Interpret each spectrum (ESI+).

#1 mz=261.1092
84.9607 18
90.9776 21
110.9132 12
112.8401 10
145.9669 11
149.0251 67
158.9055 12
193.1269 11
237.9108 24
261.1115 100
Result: Ion formula probably C13H18NaO4+. The call may need more than this one scan. Eluted at 1.8 min.

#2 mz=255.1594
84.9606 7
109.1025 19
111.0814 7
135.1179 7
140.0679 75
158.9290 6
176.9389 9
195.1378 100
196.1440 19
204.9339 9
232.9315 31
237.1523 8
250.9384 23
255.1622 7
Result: Ion formula probably C14H23O4+. Eluted at 4.1 min.

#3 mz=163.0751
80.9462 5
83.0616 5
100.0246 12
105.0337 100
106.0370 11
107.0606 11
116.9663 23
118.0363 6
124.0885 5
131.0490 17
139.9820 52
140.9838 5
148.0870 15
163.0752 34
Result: Composition C10H11O2+; not identified further. Eluted at 4.6 min.

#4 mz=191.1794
83.0861 15 C6H11+
105.0703 14 C8H9+ (C6H14 lost)
105.9645 14
107.0858 21 C8H11+ (C6H12 lost)
116.9665 12
119.0857 13 C9H11+ (C5H12 lost)
121.1013 27 C9H13+ (C5H10 lost)
133.0647 25
135.1168 100 C10H15+ (C4H8 lost)
136.1203 15
139.9840 15
161.0599 17
167.9794 22
191.1791 35 C14H23+ precursor
Result: Ion formula probably C14H23+. (p = 0.82). Eluted at 4.7 min.

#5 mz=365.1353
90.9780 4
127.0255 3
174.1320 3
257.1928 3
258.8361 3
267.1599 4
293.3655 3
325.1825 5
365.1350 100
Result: Ion formula probably C20H22NaO5+. This ion alone may not settle the call. Eluted at 4.9 min.

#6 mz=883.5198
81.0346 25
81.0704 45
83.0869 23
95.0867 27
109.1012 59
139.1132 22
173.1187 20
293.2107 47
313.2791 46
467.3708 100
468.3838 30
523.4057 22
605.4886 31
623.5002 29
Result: Low-mass fragments fit 109.1012 C8H13+, 81.0704 C6H9+. No formula scored well. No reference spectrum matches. Eluted at 5.1 min.

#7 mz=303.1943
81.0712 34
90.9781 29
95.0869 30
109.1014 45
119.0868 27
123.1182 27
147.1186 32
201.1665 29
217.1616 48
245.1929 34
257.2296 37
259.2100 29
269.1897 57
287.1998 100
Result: Low-mass fragments fit 109.1014 C8H13+. No formula scored well. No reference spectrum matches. Eluted at 5.2 min.

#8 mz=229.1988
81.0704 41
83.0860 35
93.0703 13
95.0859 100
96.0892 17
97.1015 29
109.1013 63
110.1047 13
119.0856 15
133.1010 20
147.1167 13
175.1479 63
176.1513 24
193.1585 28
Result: Composition C13H26NO2+; not identified further. Class: Fatty Acyls. What was isolated is the M+1 isotope of that ion. (p = 0.98). Eluted at 5.8 min.

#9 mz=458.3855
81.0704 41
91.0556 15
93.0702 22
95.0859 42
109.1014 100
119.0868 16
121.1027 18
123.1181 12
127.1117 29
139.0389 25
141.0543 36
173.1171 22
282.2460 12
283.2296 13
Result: Low-mass fragments fit 139.0389 C7H7O3+, 127.1117 C8H15O+, 109.1014 C8H13+, 95.0859 C7H11+, 93.0702 C7H9+, 81.0704 C6H9+. No formula scored well. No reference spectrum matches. Eluted at 6.0 min.

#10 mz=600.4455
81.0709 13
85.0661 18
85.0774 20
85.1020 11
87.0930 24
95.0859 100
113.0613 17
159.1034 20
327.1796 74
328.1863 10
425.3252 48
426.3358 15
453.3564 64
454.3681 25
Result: Composition C33H62NO8+; not identified further. Eluted at 6.1 min.

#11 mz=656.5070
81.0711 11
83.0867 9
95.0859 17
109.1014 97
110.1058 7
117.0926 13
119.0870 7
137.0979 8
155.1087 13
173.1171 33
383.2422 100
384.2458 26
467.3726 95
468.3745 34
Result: Composition C37H70NO8+; not identified further. Eluted at 6.3 min.

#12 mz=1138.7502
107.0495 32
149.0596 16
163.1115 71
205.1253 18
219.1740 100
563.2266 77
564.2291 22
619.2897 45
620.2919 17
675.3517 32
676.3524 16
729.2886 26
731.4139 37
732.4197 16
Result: Ion formula probably C69H104NO12+. Eluted at 6.4 min.

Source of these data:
Acquired on: Orbitrap (Q-Exactive)
Study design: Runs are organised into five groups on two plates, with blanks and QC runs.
Run type: blank
